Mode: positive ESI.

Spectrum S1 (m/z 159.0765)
55.0548 7 C4H7+
60.0812 21 C3H10N+ (C3HNO3 lost)
70.0654 100 C4H8N+ (C2H3NO3 lost)
72.0811 11 C4H10N+ (C2HNO3 lost)
84.0809 30 C5H10N+ (CHNO3 lost)
86.0601 8 C4H8NO+ (C2H3NO2 lost)
86.0965 29
101.0598 34 C5H9O2+ (CH2N2O lost)
113.0710 67 C5H9N2O+ (CH2O2 lost)
113.9638 27
114.0550 29 C5H8NO2+ (CH3NO lost)
114.0663 7
114.0913 8
115.0866 7 C5H11N2O+ (CO2 lost)
129.1022 8
130.0863 14
131.9743 14
159.0765 15 C6H11N2O3+ (precursor)
ID: C6H11N2O3+; most likely C6H10N2O3 as [M+H]+. No structure assigned. Confidence 0.85. Retention time: 0.3 min.

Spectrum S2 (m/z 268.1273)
70.0654 20 C4H8N+
84.0808 26 C5H10N+
86.0965 42 C5H12N+
87.0440 18 C4H7O2+
107.0492 11 C7H7O+
110.0711 20 C5H8N3+
120.0445 22 C7H6NO+
120.0808 56 C8H10N+
123.0441 48 C7H7O2+
129.1022 13 C6H13N2O+
137.0459 13
154.0976 22 C7H12N3O+
155.0428 98 C4H8N2NaO3+
165.0547 26 C9H9O3+
181.0973 16 C9H13N2O2+ (CH6NNaO2 lost)
182.0816 11 C9H12NO3+ (CH7N2NaO lost)
206.1178 43
268.1266 100 C10H19N3NaO4+ (precursor)
ID: C10H19N3NaO4+; most likely C10H19N3O4 as [M+Na]+. No structure assigned. Another ion of the same compound would help confirm this. Confidence 0.87. Retention time: 0.6 min.

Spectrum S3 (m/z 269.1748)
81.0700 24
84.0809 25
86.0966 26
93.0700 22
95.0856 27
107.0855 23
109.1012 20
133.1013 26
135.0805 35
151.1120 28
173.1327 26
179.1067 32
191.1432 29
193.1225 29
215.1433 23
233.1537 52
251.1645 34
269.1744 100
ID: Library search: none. No formula scored well. Losses from the precursor: H2O to 251.1645, 2 H2O to 233.1537, 3 H2O to 215.1433. Low-mass fragments fit 151.1120 C10H15O+, 135.0805 C9H11O+, 133.1013 C10H13+, 109.1012 C8H13+, 107.0855 C8H11+, 95.0856 C7H11+, 93.0700 C7H9+, 86.0966 C5H12N+, 84.0809 C5H10N+, 81.0700 C6H9+. Commonly read as 86.0966 (leucine or isoleucine immonium), 84.0809 (lysine or pipecolate immonium), though other structures fit. Retention time: 1.9 min.

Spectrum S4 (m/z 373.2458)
70.0655 5 C4H8N+
72.0811 5 C4H10N+
84.0445 6 C4H6NO+
84.0809 5 C5H10N+
86.0966 100 C5H12N+
131.1180 4
132.1020 25 C6H14NO2+
143.1180 10 C7H15N2O+
157.1337 25 C8H17N2O+
185.1286 8 C9H17N2O2+
189.1235 7 C8H17N2O3+
196.1446 8 C10H18N3O+
197.1287 15 C10H17N2O2+
215.1394 13 C10H19N2O3+
225.1236 4 C11H17N2O3+
242.1501 9 C11H20N3O3+
243.1337 7 C11H19N2O4+
355.2332 5 C17H31N4O4+ (H2O lost)
ID: [M+H]+ of C17H32N4O5; a weak lead is Gln-Leu-Ile, CCC(C)C(NC(=O)C(CC(C)C)NC(=O)C(N)CCC(N)=O)C(=O)O or something close to it. Confidence 0.51. Retention time: 1.9 min.

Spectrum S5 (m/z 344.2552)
70.0655 2
72.0811 43 C4H10N+
86.0965 100 C5H12N+
87.0998 3
132.1020 3
185.1650 70 C10H21N2O+
186.1684 3
199.1807 9 C11H23N2O+
213.1600 26 C11H21N2O2+
227.1759 3
231.1706 4 C11H23N2O3+
245.1859 4 C12H25N2O3+ (C5H9NO lost)
ID: [M+H]+ of C17H33N3O4; a weak lead is Val-Leu-Ile, CCC(C)C(NC(=O)C(CC(C)C)NC(=O)C(N)C(C)C)C(=O)O or something close to it. Confidence 0.52. Retention time: 2.0 min.
Possible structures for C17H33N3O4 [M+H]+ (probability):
- Val-Ile-Ile, CCC(C)C(NC(=O)C(NC(=O)C(N)C(C)C)C(C)CC)C(=O)O 6%
- Val-Ile-Leu, CCC(C)C(NC(=O)C(N)C(C)C)C(=O)NC(CC(C)C)C(=O)O 4%
- Val-Leu-Ile, CCC(C)C(NC(=O)C(CC(C)C)NC(=O)C(N)C(C)C)C(=O)O 3%
- other 87%

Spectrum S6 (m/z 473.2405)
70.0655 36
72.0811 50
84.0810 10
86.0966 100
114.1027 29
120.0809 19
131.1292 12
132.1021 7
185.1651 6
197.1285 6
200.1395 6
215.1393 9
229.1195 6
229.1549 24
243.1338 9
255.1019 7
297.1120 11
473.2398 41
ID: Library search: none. No formula scored well. Low-mass fragments fit 132.1021 C6H14NO2+, 131.1292 C5H15N4+, 120.0809 C8H10N+, 114.1027 C5H12N3+, 86.0966 C5H12N+, 84.0810 C5H10N+, 72.0811 C4H10N+, 70.0655 C4H8N+. Commonly read as 120.0809 (phenylalanine immonium), 86.0966 (leucine or isoleucine immonium), 70.0655 (proline immonium), though other structures fit. Retention time: 2.0 min.

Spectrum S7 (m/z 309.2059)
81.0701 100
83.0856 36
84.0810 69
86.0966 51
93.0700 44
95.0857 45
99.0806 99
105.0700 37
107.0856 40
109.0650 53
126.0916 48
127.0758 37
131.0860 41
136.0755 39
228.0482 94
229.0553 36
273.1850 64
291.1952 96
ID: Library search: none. No formula scored well. Losses from the precursor: H2O to 291.1952, 2 H2O to 273.1850. Low-mass fragments fit 131.0860 C10H11+, 127.0758 C7H11O2+, 109.0650 C7H9O+, 107.0856 C8H11+, 105.0700 C8H9+, 99.0806 C6H11O+, 95.0857 C7H11+, 93.0700 C7H9+, 86.0966 C5H12N+, 84.0810 C5H10N+, 83.0856 C6H11+, 81.0701 C6H9+. Commonly read as 86.0966 (leucine or isoleucine immonium), 84.0810 (lysine or pipecolate immonium), though other structures fit. Retention time: 2.0 min.

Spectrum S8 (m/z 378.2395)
55.0547 3
70.0655 5 C4H8N+
72.0811 76 C4H10N+
86.0966 100 C5H12N+
87.0998 3
120.0809 40 C8H10N+
166.0865 11 C9H12NO2+
185.1650 87 C10H21N2O+
186.1685 5
213.1600 32 C11H21N2O2+
219.1497 13 C13H19N2O+
233.1650 4 C14H21N2O+
247.1447 4
279.1700 9 C15H23N2O3+ (C5H9NO lost)
378.2371 2 C20H32N3O4+ (precursor)
ID: [M+H]+ of C20H31N3O4; a weak lead is Val-Ile-Phe, CCC(C)C(NC(=O)C(N)C(C)C)C(=O)NC(Cc1ccccc1)C(=O)O or something close to it. Confidence 0.52. Retention time: 2.0 min.
Possible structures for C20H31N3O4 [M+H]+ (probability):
- Val-Leu-Phe, CC(C)CC(NC(=O)C(N)C(C)C)C(=O)NC(Cc1ccccc1)C(=O)O 19%
- Val-Ile-Phe, CCC(C)C(NC(=O)C(N)C(C)C)C(=O)NC(Cc1ccccc1)C(=O)O 8%
- other 73%

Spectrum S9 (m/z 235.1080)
69.0338 3
81.0700 4
93.0700 3
95.0857 3
113.0598 100 C6H9O2+
121.0646 5 C8H9O+
147.0919 7 C9H11N2+ (C3H4O3 lost)
173.0711 3
175.1124 3
176.1069 3
177.0549 3
189.1027 9 C11H13N2O+ (CH2O2 lost)
191.0817 37 C10H11N2O2+ (C2H4O lost)
192.1382 3
216.1382 4
217.0975 48 C12H13N2O2+ (H2O lost)
218.1006 3
235.1080 67 C12H15N2O3+ (precursor)
ID: Ion formula probably C12H15N2O3+. This spectrum alone may not be enough to confirm it. Confidence 0.68. Retention time: 2.0 min.
Possible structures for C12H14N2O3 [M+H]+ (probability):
- 6-methyl-4-morpholin-4-yl-1H-furo[3,4-c]pyridin-3-one, Cc1cc2c(c(N3CCOCC3)n1)C(=O)OC2 8%
- 4-(2-hydroxyethyl)-6,7-dimethyl-1H-quinoxaline-2,3-dione, Cc1cc2[nH]c(=O)c(=O)n(CCO)c2cc1C 6%
- other 86%

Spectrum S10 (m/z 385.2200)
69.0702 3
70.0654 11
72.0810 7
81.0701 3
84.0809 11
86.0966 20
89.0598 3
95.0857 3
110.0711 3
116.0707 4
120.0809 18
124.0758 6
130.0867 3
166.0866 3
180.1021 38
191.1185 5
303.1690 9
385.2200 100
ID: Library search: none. No formula scored well. Low-mass fragments fit 130.0867 C6H12NO2+, 124.0758 C7H10NO+, 120.0809 C8H10N+, 116.0707 C5H10NO2+, 110.0711 C5H8N3+, 95.0857 C7H11+, 89.0598 C4H9O2+, 86.0966 C5H12N+, 84.0809 C5H10N+, 81.0701 C6H9+, 72.0810 C4H10N+, 70.0654 C4H8N+, 69.0702 C5H9+. Commonly read as 120.0809 (phenylalanine immonium), 86.0966 (leucine or isoleucine immonium), 84.0809 (lysine or pipecolate immonium), though other structures fit. Retention time: 2.0 min.

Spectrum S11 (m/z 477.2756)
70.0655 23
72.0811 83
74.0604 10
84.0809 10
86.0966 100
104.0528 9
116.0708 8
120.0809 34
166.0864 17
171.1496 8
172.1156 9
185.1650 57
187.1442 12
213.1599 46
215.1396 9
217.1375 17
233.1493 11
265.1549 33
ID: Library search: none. Formula candidates: C29H37N2O4+ (score 0.13, explains 89%). Low-mass fragments fit 171.1496 C9H19N2O+, 120.0809 C8H10N+, 116.0708 C5H10NO2+, 86.0966 C5H12N+, 84.0809 C5H10N+, 74.0604 C3H8NO+, 72.0811 C4H10N+, 70.0655 C4H8N+. Commonly read as 120.0809 (phenylalanine immonium), 86.0966 (leucine or isoleucine immonium), 70.0655 (proline immonium), though other structures fit. Retention time: 2.0 min.

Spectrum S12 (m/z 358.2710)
70.0653 2
84.0809 3
86.0966 100 C5H12N+
87.0999 3
132.1020 4
199.1807 43 C11H23N2O+
200.1841 3
227.1757 17 C12H23N2O2+
245.1862 7 C12H25N2O3+
ID: C18H36N3O4+; most likely C18H35N3O4 as [M+H]+. No structure assigned. Confidence 0.99. Retention time: 2.0 min.
Possible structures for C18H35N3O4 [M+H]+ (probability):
- Leu-leu-leu, CC(C)CC(N)C(=O)NC(CC(C)C)C(=O)NC(CC(C)C)C(=O)O 15%
- Ile-Ile-Ile, CCC(C)C(N)C(=O)NC(C(=O)NC(C(=O)O)C(C)CC)C(C)CC 4%
- other 81%

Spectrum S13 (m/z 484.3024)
70.0655 8 C4H8N+
72.0812 6 C4H10N+
83.0605 3 C4H7N2+
84.0810 7 C5H10N+
86.0965 15 C5H12N+
93.0699 2 C7H9+
95.0604 6 C5H7N2+
104.0527 3
110.0714 43 C5H8N3+
112.0869 4 C5H10N3+
120.0809 11 C8H10N+
139.1118 2 C9H15O+
156.0771 32 C6H10N3O2+
206.1180 3 C12H16NO2+
420.2883 5
438.2963 14 C23H40N3O5+ (CH2O2 lost)
466.2915 9 C24H40N3O6+ (H2O lost)
484.3023 100 C24H42N3O7+ (precursor)
ID: Ion formula probably C24H42N3O7+. Confidence 0.54. Retention time: 2.0 min.

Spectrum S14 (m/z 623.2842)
70.0655 32 C4H8N+
72.0811 27 C4H10N+
74.0605 9 C3H8NO+
84.0447 10 C4H6NO+
84.0809 13 C5H10N+
86.0966 100 C5H12N+
110.0715 8 C5H8N3+
120.0808 27 C8H10N+
129.1021 12 C6H13N2O+
136.0758 41 C8H10NO+
146.0601 31 C9H8NO+
159.0920 16 C10H11N2+
188.0708 35 C11H10NO2+
201.1230 13 C9H17N2O3+
205.0975 19 C11H13N2O2+
245.1291 8 C14H17N2O2+
273.1241 25 C15H17N2O3+
306.1443 7 C15H20N3O4+
ID: Ion formula probably C31H39N6O8+. Confidence 0.76. Retention time: 2.0 min.

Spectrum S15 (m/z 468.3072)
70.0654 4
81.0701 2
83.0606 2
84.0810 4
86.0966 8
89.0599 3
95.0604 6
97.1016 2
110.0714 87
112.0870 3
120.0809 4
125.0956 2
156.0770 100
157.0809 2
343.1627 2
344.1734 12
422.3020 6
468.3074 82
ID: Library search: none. Formula candidates: C24H42N3O6+ (score 0.87, explains 85%). The first would be C24H41N3O6 as [M+H]+. If C24H42N3O6+: peaks explained: 422.3020 C23H40N3O4+, 156.0770 C6H10N3O2+, 120.0809 C8H10N+, 110.0714 C5H8N3+, 95.0604 C5H7N2+, 86.0966 C5H12N+. Retention time: 2.0 min.

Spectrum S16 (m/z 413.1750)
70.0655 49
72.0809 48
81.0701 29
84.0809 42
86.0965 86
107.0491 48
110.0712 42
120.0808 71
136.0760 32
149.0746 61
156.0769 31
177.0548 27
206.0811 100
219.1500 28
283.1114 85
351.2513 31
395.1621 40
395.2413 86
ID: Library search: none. No formula scored well. Low-mass fragments fit 156.0769 C6H10N3O2+, 136.0760 C8H10NO+, 120.0808 C8H10N+, 110.0712 C5H8N3+, 107.0491 C7H7O+, 86.0965 C5H12N+, 84.0809 C5H10N+, 81.0701 C6H9+, 72.0809 C4H10N+, 70.0655 C4H8N+. Commonly read as 136.0760 (tyrosine immonium), 120.0808 (phenylalanine immonium), 110.0712 (histidine immonium), though other structures fit. Retention time: 2.1 min.

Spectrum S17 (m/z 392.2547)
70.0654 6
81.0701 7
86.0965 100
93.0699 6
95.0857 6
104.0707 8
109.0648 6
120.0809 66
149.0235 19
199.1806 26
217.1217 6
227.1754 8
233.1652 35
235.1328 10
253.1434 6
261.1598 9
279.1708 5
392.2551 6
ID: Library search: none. Formula candidates: C21H34N3O4+ (score 0.61, explains 100%). The first would be C21H33N3O4 as [M+H]+. If C21H34N3O4+: fragment formulas: 279.1708 C15H23N2O3+, 261.1598 C15H21N2O2+, 253.1434 C14H21O4+, 235.1328 C14H19O3+, 233.1652 C14H21N2O+, 227.1754 C12H23N2O2+, 217.1217 C14H17O2+, 199.1806 C11H23N2O+, 149.0235 C8H5O3+, 120.0809 C8H10N+, 109.0648 C7H9O+, 104.0707 C4H10NO2+, 95.0857 C7H11+, 93.0699 C7H9+, 86.0965 C5H12N+, 81.0701 C6H9+, 70.0654 C4H8N+. Retention time: 2.1 min.

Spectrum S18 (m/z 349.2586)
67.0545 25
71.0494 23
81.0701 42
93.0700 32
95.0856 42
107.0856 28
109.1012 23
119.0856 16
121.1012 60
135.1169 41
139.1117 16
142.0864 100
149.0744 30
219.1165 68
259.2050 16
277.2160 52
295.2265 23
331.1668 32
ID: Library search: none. No formula scored well. Losses from the precursor: 3 H2O to 295.2265. Low-mass fragments fit 142.0864 C7H12NO2+, 139.1117 C9H15O+, 135.1169 C10H15+, 121.1012 C9H13+, 119.0856 C9H11+, 109.1012 C8H13+, 107.0856 C8H11+, 95.0856 C7H11+, 93.0700 C7H9+, 81.0701 C6H9+, 71.0494 C4H7O+, 67.0545 C5H7+. Retention time: 2.1 min.

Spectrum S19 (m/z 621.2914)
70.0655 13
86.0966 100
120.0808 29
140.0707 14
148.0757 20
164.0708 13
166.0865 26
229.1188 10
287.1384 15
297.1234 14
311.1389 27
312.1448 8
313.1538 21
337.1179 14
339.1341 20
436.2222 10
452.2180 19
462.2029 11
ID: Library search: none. Formula candidates: C33H41N4O8+ (score 0.13, explains 97%). Low-mass fragments fit 140.0707 C7H10NO2+, 120.0808 C8H10N+, 86.0966 C5H12N+, 70.0655 C4H8N+. Commonly read as 120.0808 (phenylalanine immonium), 86.0966 (leucine or isoleucine immonium), though other structures fit. Retention time: 2.1 min.

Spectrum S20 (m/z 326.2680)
69.0702 30 C5H9+
79.0546 23 C6H7+
81.0701 54 C6H9+
82.0654 60 C5H8N+
83.0857 25 C6H11+
84.0809 36 C5H10N+
93.0698 44 C7H9+
95.0857 52 C7H11+
97.1013 32 C7H13+
105.0700 53 C8H9+
107.0857 41 C8H11+
109.1011 35 C8H13+
119.0855 35 C9H11+
121.1011 29 C9H13+
147.1167 24 C11H15+
168.1022 27 C9H14NO2+
291.1961 26
308.2579 100 C19H34NO2+ (H2O lost)
ID: A weak lead: SPB 19:3;O3, C19H35NO3, [M+H]+. Confidence 0.72. Retention time: 2.1 min.

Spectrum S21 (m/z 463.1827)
70.0655 4 C4H8N+
72.0810 4 C4H10N+
81.0700 9 C6H9+
84.0808 13 C5H10N+
86.0965 16 C5H12N+
93.0702 7 C7H9+
95.0855 5 C7H11+
107.0856 7 C8H11+
109.1013 5 C8H13+
114.0666 15
120.0806 4 C8H10N+
126.0218 12
131.0855 7 C10H11+
133.1011 4 C10H13+
136.0616 4
152.0572 7 C7H8N2O2+•
308.1114 8 C13H19NNaO6+
463.1833 100 C24H28N2NaO6+ (precursor)
ID: [M+Na]+ of C24H28N2O6, probably Diferuloyl putrescine, COc1cc(C=CC(=O)NCCCCNC(=O)C=Cc2ccc(O)c(OC)c2)ccc1O. Another ion of the same compound would help confirm this. Confidence 0.89. Retention time: 2.1 min.

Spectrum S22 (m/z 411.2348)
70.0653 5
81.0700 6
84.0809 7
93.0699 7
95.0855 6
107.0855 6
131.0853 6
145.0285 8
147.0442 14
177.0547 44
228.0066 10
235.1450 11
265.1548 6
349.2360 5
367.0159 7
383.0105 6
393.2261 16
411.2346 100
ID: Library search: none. No formula scored well. Losses from the precursor: H2O to 393.2261. Low-mass fragments fit 131.0853 C10H11+, 107.0855 C8H11+, 95.0855 C7H11+, 93.0699 C7H9+, 84.0809 C5H10N+, 81.0700 C6H9+, 70.0653 C4H8N+. Commonly read as 84.0809 (lysine or pipecolate immonium), though other structures fit. Retention time: 2.1 min.

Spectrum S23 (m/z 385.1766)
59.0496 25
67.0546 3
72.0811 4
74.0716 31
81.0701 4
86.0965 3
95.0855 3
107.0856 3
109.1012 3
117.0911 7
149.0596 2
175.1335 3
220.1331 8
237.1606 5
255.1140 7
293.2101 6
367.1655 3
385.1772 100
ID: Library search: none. No formula scored well. Losses from the precursor: H2O to 367.1655. Low-mass fragments fit 117.0911 C6H13O2+, 109.1012 C8H13+, 107.0856 C8H11+, 95.0855 C7H11+, 86.0965 C5H12N+, 81.0701 C6H9+, 74.0716 C2H8N3+, 72.0811 C4H10N+, 67.0546 C5H7+, 59.0496 C3H7O+. Retention time: 2.1 min.

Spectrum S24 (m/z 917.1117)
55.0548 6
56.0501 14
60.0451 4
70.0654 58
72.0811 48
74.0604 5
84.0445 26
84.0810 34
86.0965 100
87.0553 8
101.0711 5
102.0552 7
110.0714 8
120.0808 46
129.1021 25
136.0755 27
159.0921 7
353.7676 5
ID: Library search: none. No formula scored well. Low-mass fragments fit 159.0921 C10H11N2+, 120.0808 C8H10N+, 110.0714 C5H8N3+, 102.0552 C4H8NO2+, 101.0711 C4H9N2O+, 87.0553 C3H7N2O+, 86.0965 C5H12N+, 84.0810 C5H10N+, 84.0445 C4H6NO+, 74.0604 C3H8NO+, 72.0811 C4H10N+, 70.0654 C4H8N+, 56.0501 C3H6N+, 55.0548 C4H7+. Commonly read as 120.0808 (phenylalanine immonium), 86.0965 (leucine or isoleucine immonium), 84.0810 (lysine or pipecolate immonium), though other structures fit. Retention time: 2.2 min.

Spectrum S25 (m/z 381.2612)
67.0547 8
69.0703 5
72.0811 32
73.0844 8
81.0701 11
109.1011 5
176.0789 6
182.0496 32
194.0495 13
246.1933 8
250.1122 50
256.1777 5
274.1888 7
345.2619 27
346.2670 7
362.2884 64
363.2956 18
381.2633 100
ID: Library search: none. No formula scored well. Low-mass fragments fit 109.1011 C8H13+, 81.0701 C6H9+, 72.0811 C4H10N+, 69.0703 C5H9+, 67.0547 C5H7+. Retention time: 2.2 min.
